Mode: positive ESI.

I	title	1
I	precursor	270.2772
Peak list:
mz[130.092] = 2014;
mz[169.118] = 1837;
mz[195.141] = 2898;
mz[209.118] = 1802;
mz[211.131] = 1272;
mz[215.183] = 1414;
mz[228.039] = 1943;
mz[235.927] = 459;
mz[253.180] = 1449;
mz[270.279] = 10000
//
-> Ion formula probably C17H36NO+. A better scan would help confirm this. Much of the strong signal is not assigned to this ion. Retention 9.5 min.

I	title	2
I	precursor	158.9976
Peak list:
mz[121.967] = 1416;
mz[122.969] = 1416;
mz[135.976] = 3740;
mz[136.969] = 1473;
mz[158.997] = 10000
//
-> Likely inorganic or metal-containing ion. Retention 9.9 min.

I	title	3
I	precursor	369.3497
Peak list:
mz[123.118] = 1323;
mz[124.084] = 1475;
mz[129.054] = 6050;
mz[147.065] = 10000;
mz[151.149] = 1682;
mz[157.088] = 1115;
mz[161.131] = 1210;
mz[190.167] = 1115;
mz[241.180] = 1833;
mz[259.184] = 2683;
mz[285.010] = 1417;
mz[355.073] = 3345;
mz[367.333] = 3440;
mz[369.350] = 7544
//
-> Ion formula probably C27H45+. A better scan would help confirm this. Much of the strong signal is not assigned to this ion. Retention 9.2 min.

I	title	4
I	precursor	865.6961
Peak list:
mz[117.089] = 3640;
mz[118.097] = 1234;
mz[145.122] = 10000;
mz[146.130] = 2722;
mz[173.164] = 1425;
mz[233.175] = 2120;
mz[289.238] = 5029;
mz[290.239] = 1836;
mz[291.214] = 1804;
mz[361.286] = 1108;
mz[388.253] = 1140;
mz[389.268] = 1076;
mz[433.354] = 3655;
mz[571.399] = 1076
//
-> Ion formula probably C48H97O12+. Retention 9.3 min.
Annotated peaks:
m/z 145.122 C8H17O2+
m/z 233.175 C12H25O4+
m/z 289.238 C16H33O4+
m/z 291.214 C15H31O5+
m/z 361.286 C27H37+
m/z 389.268 C24H37O4+
m/z 433.354 C24H49O6+

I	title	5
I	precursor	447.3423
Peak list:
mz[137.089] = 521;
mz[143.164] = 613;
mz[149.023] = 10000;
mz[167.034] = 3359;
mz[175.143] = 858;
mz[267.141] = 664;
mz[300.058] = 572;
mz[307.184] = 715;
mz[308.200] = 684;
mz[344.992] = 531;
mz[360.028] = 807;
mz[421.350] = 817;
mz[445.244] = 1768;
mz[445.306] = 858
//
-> Likely formula C28H46O4 ([M+H]+, ion C28H47O4+). A better scan would help confirm this. Retention 9.2 min.
Annotated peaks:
m/z 149.023 C8H5O3+
m/z 167.034 C8H7O4+

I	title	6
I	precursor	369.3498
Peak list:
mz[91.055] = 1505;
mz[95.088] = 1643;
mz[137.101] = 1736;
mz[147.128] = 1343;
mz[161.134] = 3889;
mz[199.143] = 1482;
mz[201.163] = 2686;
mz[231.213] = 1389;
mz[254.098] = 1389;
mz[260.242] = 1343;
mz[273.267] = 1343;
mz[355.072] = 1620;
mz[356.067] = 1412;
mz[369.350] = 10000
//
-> Composition C27H45+; not identified further. A better scan would help confirm this. Much of the strong signal is not assigned to this ion. Retention 9.7 min.

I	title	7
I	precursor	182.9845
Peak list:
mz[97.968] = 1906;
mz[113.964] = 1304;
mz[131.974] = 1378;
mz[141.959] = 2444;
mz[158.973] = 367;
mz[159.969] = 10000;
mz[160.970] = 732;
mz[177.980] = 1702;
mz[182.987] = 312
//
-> Likely inorganic or metal-containing ion. Retention 10.0 min.

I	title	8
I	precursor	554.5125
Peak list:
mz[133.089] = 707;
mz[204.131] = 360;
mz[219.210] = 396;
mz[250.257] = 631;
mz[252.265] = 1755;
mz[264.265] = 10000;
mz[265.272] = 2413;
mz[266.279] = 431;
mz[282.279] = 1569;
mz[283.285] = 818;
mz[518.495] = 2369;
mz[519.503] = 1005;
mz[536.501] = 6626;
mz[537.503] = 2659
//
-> Composition C34H68NO4+; not identified further. A better scan would help confirm this. Much of the strong signal is not assigned to this ion. Retention 9.6 min.

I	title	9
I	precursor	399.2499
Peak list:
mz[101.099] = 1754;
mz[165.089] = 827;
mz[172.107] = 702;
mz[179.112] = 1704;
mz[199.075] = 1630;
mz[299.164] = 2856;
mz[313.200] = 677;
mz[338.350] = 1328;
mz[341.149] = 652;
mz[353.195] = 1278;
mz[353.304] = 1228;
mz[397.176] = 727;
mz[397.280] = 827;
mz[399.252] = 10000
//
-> [M+H]+ of C18H39O7P; a weak lead is Tri(butoxyethyl)phosphate, CCCCOCCOP(=O)(OCCOCCCC)OCCOCCCC or something close to it. Retention 9.8 min.

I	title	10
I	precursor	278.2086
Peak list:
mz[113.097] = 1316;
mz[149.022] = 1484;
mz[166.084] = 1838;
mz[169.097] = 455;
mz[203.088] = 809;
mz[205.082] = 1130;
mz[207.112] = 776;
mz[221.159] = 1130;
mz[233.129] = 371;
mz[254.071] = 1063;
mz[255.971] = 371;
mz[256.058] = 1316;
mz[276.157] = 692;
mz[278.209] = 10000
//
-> Ion formula probably C17H28NO2+. A better scan would help confirm this. Retention 9.5 min.

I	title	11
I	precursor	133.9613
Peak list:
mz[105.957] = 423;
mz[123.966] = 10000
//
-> Likely inorganic or metal-containing ion. A better scan would help confirm this. Retention 9.3 min.

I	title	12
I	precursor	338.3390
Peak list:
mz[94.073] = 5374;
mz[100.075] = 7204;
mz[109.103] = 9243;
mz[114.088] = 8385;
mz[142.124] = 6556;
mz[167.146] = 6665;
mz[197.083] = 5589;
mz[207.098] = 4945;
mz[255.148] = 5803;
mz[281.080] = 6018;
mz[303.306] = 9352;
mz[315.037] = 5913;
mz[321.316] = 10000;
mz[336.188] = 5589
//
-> Composition C22H44NO+; not identified further. A better scan would help confirm this. Retention 9.7 min.

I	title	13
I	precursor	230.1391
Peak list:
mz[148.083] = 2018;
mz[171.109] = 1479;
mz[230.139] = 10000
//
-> Ion formula probably C11H20NO4+. A better scan would help confirm this. Retention 9.7 min.

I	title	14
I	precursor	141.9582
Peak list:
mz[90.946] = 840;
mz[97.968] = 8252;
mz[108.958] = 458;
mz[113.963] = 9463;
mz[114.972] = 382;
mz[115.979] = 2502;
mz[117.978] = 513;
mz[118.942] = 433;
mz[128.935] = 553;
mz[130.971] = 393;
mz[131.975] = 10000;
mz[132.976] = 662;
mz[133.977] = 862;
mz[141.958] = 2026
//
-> Likely inorganic or metal-containing ion. Retention 10.0 min.

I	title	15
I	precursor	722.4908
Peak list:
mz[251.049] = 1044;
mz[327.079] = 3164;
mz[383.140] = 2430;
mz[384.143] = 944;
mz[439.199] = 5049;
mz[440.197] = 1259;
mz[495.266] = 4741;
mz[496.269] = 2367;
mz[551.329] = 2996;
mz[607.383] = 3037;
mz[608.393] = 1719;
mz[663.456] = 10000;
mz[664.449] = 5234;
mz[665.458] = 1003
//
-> Ion formula probably C44H69NO5P+. Retention 9.2 min.
Annotated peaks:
m/z 439.199 C26H32O4P+
m/z 440.197 C25H31NO4P+
m/z 495.266 C30H40O4P+
m/z 551.329 C34H48O4P+
m/z 663.456 C42H64O4P+
m/z 664.449 C41H63NO4P+

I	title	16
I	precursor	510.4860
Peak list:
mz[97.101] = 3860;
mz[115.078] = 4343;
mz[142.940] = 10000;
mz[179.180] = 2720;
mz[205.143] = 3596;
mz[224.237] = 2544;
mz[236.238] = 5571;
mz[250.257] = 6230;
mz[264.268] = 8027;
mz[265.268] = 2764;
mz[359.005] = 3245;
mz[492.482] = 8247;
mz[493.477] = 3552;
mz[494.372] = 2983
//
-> Ion formula probably C32H64NO3+. Much of the strong signal is not assigned to this ion. Retention 9.4 min.

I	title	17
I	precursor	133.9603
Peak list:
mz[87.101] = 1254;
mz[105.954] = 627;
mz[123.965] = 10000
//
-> Likely inorganic or metal-containing ion. A better scan would help confirm this. Retention 9.3 min.

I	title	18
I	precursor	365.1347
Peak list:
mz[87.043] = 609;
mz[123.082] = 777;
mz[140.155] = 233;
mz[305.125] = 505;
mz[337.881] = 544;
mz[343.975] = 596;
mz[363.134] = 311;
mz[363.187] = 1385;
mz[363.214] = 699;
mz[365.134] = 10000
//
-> Composition C20H22NaO5+; not identified further. This ion alone may not settle the call. Retention 9.6 min.

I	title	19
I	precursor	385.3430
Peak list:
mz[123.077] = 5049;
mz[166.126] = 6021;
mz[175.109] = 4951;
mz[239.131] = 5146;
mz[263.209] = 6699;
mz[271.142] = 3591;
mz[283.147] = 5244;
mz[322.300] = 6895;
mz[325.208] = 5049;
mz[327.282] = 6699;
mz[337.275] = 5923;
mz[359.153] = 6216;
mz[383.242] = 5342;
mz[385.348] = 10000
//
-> Ion formula probably C27H45O+. A better scan would help confirm this. Much of the strong signal is not assigned to this ion. Retention 9.4 min.

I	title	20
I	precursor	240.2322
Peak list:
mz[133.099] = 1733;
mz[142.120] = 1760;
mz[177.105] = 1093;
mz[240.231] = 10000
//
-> Ion formula probably C15H30NO+. Retention 9.2 min.

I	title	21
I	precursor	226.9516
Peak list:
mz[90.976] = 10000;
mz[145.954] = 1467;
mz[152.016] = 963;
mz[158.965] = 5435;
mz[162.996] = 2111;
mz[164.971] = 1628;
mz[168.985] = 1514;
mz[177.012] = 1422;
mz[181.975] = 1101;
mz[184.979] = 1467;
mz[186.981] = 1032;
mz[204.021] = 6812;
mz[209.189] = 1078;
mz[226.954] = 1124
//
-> Probably not a sample metabolite as such: salt cluster ion, C3H3O6Na4+. Retention 9.9 min.

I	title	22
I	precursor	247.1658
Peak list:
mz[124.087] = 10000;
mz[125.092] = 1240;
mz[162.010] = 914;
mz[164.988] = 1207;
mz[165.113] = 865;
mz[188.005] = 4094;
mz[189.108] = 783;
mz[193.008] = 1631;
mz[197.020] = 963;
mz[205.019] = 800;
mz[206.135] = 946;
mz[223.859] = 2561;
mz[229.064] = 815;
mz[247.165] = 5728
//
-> Composition C12H19N6+; not identified further. A better scan would help confirm this. Retention 9.9 min.

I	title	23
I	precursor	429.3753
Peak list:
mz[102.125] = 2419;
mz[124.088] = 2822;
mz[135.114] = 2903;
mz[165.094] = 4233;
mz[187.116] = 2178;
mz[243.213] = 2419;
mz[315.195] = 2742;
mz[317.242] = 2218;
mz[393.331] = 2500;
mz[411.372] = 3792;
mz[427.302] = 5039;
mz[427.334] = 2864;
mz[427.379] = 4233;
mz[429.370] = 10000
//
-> Composition C29H49O2+; not identified further. A better scan would help confirm this. Much of the strong signal is not assigned to this ion. Retention 9.2 min.

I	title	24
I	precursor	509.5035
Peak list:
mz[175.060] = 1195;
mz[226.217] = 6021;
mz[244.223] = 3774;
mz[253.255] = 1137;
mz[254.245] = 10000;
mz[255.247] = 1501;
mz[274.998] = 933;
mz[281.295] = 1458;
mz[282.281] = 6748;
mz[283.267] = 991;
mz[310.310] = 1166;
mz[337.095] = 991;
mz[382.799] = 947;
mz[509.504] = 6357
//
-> Ion formula probably C32H65N2O2+. A better scan would help confirm this. Retention 9.8 min.
Possible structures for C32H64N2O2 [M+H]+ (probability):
N-[2-(tetradecanoylamino)ethyl]hexadecanamide, CCCCCCCCCCCCCCCC(=O)NCCNC(=O)CCCCCCCCCCCCC: 0.10
none of these: 0.90
Annotated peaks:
m/z 226.217 C14H28NO+
m/z 254.245 C16H32NO+
m/z 281.295 C18H37N2+
m/z 282.281 C18H36NO+
m/z 310.310 C20H40NO+
m/z 509.504 precursor

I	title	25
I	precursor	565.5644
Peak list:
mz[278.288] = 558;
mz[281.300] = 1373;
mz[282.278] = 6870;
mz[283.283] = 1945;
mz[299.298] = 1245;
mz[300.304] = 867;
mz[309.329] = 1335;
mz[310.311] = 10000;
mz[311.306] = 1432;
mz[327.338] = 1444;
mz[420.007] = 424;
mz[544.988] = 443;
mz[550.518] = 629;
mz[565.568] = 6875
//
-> [M+H]+ of C36H72N2O2; probably N-[2-(hexadecanoylamino)ethyl]octadecanamide, CCCCCCCCCCCCCCCCCC(=O)NCCNC(=O)CCCCCCCCCCCCCCC or a near isomer. Retention 9.8 min.
Possible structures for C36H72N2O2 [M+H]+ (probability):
N-[2-(hexadecanoylamino)ethyl]octadecanamide, CCCCCCCCCCCCCCCCCC(=O)NCCNC(=O)CCCCCCCCCCCCCCC: 0.71
none of these: 0.29
Annotated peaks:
m/z 282.278 C18H36NO+
m/z 310.311 C20H40NO+
m/z 311.306 C19H39N2O+
m/z 327.338 C20H43N2O+
m/z 565.568 precursor

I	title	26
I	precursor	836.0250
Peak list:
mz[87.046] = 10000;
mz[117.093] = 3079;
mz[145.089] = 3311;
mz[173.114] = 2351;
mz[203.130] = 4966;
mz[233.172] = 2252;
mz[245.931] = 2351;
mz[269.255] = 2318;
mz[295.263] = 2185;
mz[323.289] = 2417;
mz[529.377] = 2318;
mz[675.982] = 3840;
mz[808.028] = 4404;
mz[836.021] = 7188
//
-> Losses from the precursor: CO to 808.028. Formula: undetermined. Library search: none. Retention 9.4 min.

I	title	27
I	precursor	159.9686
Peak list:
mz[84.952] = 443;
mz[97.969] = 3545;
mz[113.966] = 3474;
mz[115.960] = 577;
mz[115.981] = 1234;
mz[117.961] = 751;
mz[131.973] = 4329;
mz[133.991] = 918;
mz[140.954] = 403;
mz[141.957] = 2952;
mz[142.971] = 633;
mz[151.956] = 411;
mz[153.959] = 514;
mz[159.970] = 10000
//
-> Likely inorganic or metal-containing ion. Retention 10.0 min.

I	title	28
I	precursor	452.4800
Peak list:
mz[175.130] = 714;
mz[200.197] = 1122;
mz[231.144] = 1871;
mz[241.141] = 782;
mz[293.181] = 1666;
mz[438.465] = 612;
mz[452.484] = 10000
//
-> Ion formula probably C30H62NO+. A better scan would help confirm this. Retention 9.3 min.

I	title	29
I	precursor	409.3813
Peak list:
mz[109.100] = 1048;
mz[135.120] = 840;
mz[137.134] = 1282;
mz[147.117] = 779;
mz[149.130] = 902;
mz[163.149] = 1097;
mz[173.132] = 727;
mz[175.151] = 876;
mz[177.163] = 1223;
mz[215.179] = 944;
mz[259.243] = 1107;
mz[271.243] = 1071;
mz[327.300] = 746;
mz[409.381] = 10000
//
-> Ion formula probably C30H49+. Retention 9.2 min.

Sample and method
Sample origin: Homo sapiens
Acquired on: maXis
Preparation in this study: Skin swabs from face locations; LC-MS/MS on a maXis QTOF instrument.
Treatment: Colgate facial cleanser
Time: day 14, 88 hours after use
Material: facial skin swab
Data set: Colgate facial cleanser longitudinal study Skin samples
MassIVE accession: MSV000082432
